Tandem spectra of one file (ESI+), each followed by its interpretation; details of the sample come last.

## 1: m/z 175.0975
93.0448[11] = C5H5N2+
107.9665[13]
117.0438[11] = C7H5N2+
118.0861[87]
133.0758[32] = C8H9N2+
134.0712[84] = C7H8N3+
135.0548[16]
135.0665[34] = C6H7N4+
135.0916[15] = C8H11N2+
136.1000[10]
147.0923[24]
148.0868[104] = C8H10N3+
151.9413[11]
157.0765[14]
158.0711[117] = C9H8N3+
159.0667[37] = C8H7N4+
159.0928[10]
175.0980[999] = C9H11N4+ (precursor)
Annotation: Ion formula probably C9H11N4+. tR 708 s.

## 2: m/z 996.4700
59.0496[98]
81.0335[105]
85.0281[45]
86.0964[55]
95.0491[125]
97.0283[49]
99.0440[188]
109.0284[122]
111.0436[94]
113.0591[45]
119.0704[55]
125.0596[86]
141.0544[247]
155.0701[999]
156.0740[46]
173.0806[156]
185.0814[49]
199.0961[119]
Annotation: By mass alone: 155.0701 C8H11O3+, 141.0544 C7H9O3+, 125.0596 C7H9O2+, 119.0704 C5H11O3+, 111.0436 C6H7O2+, 109.0284 C6H5O2+, 99.0440 C5H7O2+, 95.0491 C6H7O+, 86.0964 C5H12N+, 81.0335 C5H5O+, 59.0496 C3H7O+. tR 299 s.

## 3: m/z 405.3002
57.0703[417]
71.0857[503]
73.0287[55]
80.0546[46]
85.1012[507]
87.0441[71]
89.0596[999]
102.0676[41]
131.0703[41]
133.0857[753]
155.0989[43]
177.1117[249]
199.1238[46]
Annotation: By mass alone: 133.0857 C6H13O3+, 89.0596 C4H9O2+, 87.0441 C4H7O2+, 85.1012 C6H13+, 73.0287 C3H5O2+, 71.0857 C5H11+, 57.0703 C4H9+. Possible markers: 133.0857 (polyethylene glycol unit), 89.0596 (polyethylene glycol unit). tR 358 s.

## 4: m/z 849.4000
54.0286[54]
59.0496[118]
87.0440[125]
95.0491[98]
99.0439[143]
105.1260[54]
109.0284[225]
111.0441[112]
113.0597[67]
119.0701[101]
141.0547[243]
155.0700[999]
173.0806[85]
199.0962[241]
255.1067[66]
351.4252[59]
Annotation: By mass alone: 155.0700 C8H11O3+, 141.0547 C7H9O3+, 119.0701 C5H11O3+, 113.0597 C6H9O2+, 111.0441 C6H7O2+, 109.0284 C6H5O2+, 99.0439 C5H7O2+, 95.0491 C6H7O+, 87.0440 C4H7O2+, 59.0496 C3H7O+. tR 323 s.

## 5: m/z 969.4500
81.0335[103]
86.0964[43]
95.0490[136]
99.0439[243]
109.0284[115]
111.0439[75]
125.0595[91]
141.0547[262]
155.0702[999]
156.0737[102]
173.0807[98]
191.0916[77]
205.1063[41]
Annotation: By mass alone: 155.0702 C8H11O3+, 141.0547 C7H9O3+, 125.0595 C7H9O2+, 111.0439 C6H7O2+, 109.0284 C6H5O2+, 99.0439 C5H7O2+, 95.0490 C6H7O+, 81.0335 C5H5O+. tR 301 s.

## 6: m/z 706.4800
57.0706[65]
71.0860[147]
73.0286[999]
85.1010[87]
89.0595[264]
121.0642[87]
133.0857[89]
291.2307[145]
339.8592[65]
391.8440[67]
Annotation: Tentative formulas, best first: C40H69NO7P+ (80% of fragment height). The first would be C40H68NO7P as [M+H]+. Under C40H69NO7P+: assigned ions: 291.2307 C19H31O2+, 121.0642 C8H9O+, 85.1010 C6H13+, 73.0286 C3H5O2+, 71.0860 C5H11+, 57.0706 C4H9+. tR 428 s.

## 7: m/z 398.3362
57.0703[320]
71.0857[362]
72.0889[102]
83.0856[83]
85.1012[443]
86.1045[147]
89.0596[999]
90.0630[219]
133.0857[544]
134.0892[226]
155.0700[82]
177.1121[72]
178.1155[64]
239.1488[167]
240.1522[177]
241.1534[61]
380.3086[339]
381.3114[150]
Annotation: By mass alone: 155.0700 C8H11O3+, 133.0857 C6H13O3+, 89.0596 C4H9O2+, 85.1012 C6H13+, 83.0856 C6H11+, 71.0857 C5H11+, 57.0703 C4H9+. Possible markers: 133.0857 (polyethylene glycol unit), 89.0596 (polyethylene glycol unit). tR 359 s.

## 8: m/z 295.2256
55.0547[374] = C4H7+
67.0545[675] = C5H7+
71.0858[820] = C5H11+
79.0542[333] = C6H7+
81.0699[831] = C6H9+
83.0855[617] = C6H11+
93.0696[715] = C7H9+
95.0854[718] = C7H11+
97.1013[411] = C7H13+
99.0803[757] = C6H11O+
107.0855[462] = C8H11+
109.1013[351] = C8H13+
121.1010[329] = C9H13+
125.0959[437] = C8H13O+
135.1167[367] = C10H15+
151.1118[383] = C10H15O+
277.2155[999] = C18H29O2+
295.2249[395] = C18H31O3+ (precursor)
Annotation: C18H31O3+; most likely C18H30O3 as [M+H]+. No structure assigned. tR 338 s.

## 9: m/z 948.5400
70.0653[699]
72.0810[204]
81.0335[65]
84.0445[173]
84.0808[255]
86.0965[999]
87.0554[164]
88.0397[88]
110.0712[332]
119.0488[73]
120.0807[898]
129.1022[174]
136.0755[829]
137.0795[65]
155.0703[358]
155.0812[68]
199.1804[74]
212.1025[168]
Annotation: By mass alone: 155.0812 C7H11N2O2+, 155.0703 C8H11O3+, 136.0755 C8H10NO+, 129.1022 C6H13N2O+, 120.0807 C8H10N+, 110.0712 C5H8N3+, 88.0397 C3H6NO2+, 87.0554 C3H7N2O+, 86.0965 C5H12N+, 84.0808 C5H10N+, 84.0445 C4H6NO+, 81.0335 C5H5O+, 72.0810 C4H10N+, 70.0653 C4H8N+. Possible markers: 136.0755 (tyrosine immonium), 120.0807 (phenylalanine immonium), 110.0712 (histidine immonium). tR 293 s.

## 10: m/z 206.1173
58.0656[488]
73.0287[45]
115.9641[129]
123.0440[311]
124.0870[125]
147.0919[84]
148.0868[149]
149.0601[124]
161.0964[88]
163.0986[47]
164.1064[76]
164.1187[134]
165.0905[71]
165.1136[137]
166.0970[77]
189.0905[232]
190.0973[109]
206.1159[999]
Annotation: Precursor loses NH3 to 189.0905, C2H2O to 164.1064, CH3NO to 161.0964. Tentative formulas, best first: C12H16NO2+ (51% of fragment height). Under C12H16NO2+: fragments: 189.0905 C12H13O2+, 165.0905 C10H13O2+, 164.1064 C10H14NO+, 161.0964 C11H13O+, 149.0601 C9H9O2+, 123.0440 C7H7O2+, 73.0287 C3H5O2+, 58.0656 C3H8N+. tR 704 s.

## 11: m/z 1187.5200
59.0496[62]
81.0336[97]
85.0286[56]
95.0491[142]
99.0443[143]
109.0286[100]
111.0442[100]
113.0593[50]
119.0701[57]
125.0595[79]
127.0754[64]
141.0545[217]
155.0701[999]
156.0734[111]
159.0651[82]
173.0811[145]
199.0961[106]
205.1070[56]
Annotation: By mass alone: 159.0651 C7H11O4+, 155.0701 C8H11O3+, 141.0545 C7H9O3+, 127.0754 C7H11O2+, 125.0595 C7H9O2+, 119.0701 C5H11O3+, 113.0593 C6H9O2+, 111.0442 C6H7O2+, 109.0286 C6H5O2+, 99.0443 C5H7O2+, 95.0491 C6H7O+, 85.0286 C4H5O2+, 81.0336 C5H5O+, 59.0496 C3H7O+. tR 322 s.

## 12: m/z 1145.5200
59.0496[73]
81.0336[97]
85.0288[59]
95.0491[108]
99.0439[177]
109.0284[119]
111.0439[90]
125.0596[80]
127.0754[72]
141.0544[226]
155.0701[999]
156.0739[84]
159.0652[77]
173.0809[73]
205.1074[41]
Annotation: By mass alone: 173.0809 C8H13O4+, 159.0652 C7H11O4+, 155.0701 C8H11O3+, 141.0544 C7H9O3+, 127.0754 C7H11O2+, 125.0596 C7H9O2+, 111.0439 C6H7O2+, 109.0284 C6H5O2+, 99.0439 C5H7O2+, 95.0491 C6H7O+, 85.0288 C4H5O2+, 81.0336 C5H5O+, 59.0496 C3H7O+. tR 324 s.

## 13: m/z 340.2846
60.0448[282] = C2H6NO+
69.0702[80] = C5H9+
95.0853[82] = C7H11+
97.1011[91] = C7H13+
109.1009[88] = C8H13+
111.1156[57]
121.1004[57] = C9H13+
154.1237[57]
245.2271[67] = C18H29+
263.2365[86] = C18H31O+
265.3119[60]
280.2638[425] = C18H34NO+
298.2727[725]
340.2847[999] = C20H38NO3+ (precursor)
Annotation: Composition C20H38NO3+; not identified further. tR 429 s.

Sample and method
Species: Homo sapiens
Acquired on: Q Exactive
Preparation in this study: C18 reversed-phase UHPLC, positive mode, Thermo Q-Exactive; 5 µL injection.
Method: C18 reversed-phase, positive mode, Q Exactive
Time: 19:00
Study: SEED - - part 1 Jan 2018
Accession: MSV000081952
